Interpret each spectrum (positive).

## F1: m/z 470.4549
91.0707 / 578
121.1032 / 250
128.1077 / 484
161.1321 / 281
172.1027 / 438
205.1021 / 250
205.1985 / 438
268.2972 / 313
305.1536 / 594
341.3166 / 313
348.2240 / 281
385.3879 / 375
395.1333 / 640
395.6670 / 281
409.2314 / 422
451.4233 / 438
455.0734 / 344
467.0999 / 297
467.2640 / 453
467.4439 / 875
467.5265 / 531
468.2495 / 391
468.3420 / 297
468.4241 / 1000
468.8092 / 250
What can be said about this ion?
Small ions: 161.1321 C12H17+, 128.1077 C7H14NO+. Elutes at 567 s.

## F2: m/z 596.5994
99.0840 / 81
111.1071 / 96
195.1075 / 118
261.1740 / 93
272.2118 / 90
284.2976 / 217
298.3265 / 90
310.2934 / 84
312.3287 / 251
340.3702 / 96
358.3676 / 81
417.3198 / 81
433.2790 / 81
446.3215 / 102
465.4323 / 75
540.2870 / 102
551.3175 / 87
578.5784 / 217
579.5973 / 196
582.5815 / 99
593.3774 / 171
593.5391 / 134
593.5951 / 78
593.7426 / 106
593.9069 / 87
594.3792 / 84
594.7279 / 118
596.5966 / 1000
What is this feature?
Ion formula C38H78NO3+; adduct and structure open. This scan alone may not settle the call. Elutes at 597 s.

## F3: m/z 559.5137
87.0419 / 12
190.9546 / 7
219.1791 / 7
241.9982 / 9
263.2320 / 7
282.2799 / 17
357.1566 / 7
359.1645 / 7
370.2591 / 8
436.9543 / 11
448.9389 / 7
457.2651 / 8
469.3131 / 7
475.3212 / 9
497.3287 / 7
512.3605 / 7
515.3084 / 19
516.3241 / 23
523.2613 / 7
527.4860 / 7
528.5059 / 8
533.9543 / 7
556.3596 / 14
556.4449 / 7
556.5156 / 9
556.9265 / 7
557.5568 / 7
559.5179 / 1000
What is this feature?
Ion formula probably C34H68N2NaO2+. Another ion of the same compound would help confirm this. Elutes at 631 s.

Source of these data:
Source: Homo sapiens
Instrument: maXis
Study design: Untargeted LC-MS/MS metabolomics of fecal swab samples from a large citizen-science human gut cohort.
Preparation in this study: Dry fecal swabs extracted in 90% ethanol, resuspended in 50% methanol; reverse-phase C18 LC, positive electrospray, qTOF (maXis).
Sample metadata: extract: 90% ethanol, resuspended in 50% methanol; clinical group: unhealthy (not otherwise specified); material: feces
Dataset: AmericanGut3K dataset
Tags: Fecal
